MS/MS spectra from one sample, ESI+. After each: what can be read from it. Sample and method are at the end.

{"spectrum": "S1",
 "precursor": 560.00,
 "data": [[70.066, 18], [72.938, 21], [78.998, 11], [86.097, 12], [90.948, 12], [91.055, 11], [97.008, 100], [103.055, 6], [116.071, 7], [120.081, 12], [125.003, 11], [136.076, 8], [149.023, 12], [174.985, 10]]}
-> Likely inorganic or metal-containing ion. A better scan would help confirm this. RT 446 s.

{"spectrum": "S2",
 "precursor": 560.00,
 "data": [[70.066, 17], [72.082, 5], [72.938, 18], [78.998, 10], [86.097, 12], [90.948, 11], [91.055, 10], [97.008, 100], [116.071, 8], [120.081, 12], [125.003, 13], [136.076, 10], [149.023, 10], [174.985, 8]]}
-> Likely inorganic or metal-containing ion. A better scan would help confirm this. RT 445 s.

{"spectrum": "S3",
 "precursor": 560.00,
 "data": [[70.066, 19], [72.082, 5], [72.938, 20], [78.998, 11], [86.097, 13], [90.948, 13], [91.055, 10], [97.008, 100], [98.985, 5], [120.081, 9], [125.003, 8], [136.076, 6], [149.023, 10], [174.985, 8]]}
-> Likely inorganic or metal-containing ion. A better scan would help confirm this. RT 443 s.

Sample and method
Mass spectrometer: Q Exactive
Material: sewage sludge
Title: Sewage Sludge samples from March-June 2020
